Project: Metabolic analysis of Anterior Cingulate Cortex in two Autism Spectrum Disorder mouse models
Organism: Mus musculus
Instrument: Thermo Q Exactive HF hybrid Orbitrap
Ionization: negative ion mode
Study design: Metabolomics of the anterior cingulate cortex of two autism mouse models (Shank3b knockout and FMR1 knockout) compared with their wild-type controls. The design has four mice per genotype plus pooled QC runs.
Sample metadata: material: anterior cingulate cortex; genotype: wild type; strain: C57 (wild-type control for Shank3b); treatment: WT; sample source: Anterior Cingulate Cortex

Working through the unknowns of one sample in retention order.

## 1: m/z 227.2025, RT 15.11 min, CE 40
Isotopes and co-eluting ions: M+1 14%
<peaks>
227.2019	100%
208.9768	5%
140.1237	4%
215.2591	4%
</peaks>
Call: Best ion formula, uncertain: C14H27O2-.

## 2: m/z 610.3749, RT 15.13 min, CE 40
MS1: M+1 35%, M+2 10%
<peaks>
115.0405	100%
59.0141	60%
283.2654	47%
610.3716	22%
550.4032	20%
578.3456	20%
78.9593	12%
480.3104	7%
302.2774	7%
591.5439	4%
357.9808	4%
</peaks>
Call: Ranked ion formulas (unconfirmed): C29H57NO10P- (score 0.90, explains 66%). Assuming C29H57NO10P-: fragment formulas: 480.3104 C23H47NO7P-, 283.2654 C18H35O2-, 115.0405 C5H7O3-, 78.9593 O3P-, 59.0141 C2H3O2-. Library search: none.

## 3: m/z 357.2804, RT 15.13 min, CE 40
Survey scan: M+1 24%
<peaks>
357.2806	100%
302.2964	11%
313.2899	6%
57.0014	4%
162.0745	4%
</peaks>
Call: Composition C24H37O2-; not identified further. A better scan would help confirm this.

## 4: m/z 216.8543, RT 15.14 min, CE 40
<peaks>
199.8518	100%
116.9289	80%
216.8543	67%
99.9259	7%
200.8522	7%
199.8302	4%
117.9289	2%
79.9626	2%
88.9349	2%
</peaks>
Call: Reads as inorganic or metal-containing ion. Estimated probability 0.80.

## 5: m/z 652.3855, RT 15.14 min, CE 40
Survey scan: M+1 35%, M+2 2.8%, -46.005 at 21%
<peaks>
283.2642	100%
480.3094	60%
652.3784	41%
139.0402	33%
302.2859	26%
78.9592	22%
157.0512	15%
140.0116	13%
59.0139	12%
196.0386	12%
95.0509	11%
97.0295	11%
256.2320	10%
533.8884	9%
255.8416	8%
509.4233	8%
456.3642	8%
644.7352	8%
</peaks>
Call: Best ion formula, uncertain: C31H59NO11P-. A better scan would help confirm this. Estimated probability 0.72.
Annotated peaks: 652.3784: precursor; 480.3094: C27H44O7-•; 302.2859: C21H36N-; 283.2642: C18H35O2-; 196.0386: C5H11NO5P-; 157.0512: C7H9O4-; 140.0116: C2H7NO4P-; 139.0402: C7H7O3-; 97.0295: C5H5O2-; 95.0509: C6H7O-; 78.9592: O3P-; 59.0139: C2H3O2-

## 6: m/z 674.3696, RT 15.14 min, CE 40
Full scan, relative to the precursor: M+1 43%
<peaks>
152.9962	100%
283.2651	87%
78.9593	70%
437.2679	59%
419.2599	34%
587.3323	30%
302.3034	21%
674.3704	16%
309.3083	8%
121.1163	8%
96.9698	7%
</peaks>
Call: Tentatively the lipid PE 26:1;O3 (C31H60NO11P, [M+Na-2H]-). This ion alone may not settle the call. Estimated probability 0.57.
Annotated peaks: 674.3704: precursor; 437.2679: C21H42O7P-; 283.2651: C18H35O2-; 96.9698: H2O4P-; 78.9593: O3P-

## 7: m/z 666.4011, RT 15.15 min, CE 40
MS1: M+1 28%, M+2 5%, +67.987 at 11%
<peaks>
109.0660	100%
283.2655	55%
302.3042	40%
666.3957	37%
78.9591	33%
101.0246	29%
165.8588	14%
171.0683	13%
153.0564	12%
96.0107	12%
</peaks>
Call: Tentatively the lipid PC 23:1;O (C31H60NO9P, [M+HCOO]-). This ion alone may not settle the call. Estimated probability 0.65.
Annotated peaks: 666.3957: precursor; 283.2655: C18H35O2-; 153.0564: C8H9O3-; 109.0660: C7H9O-; 101.0246: C4H5O3-; 78.9591: O3P-

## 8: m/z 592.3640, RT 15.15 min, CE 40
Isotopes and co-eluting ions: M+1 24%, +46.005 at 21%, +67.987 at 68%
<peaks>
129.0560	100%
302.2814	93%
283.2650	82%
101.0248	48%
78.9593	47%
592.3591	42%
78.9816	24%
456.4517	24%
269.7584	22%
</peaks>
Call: Tentatively the lipid PE 24:1;O (C29H56NO9P, [M-H]-). Estimated probability 0.75.
Annotated peaks: 592.3591: precursor; 283.2650: C18H35O2-; 129.0560: C6H9O3-; 101.0248: C4H5O3-; 78.9593: O3P-
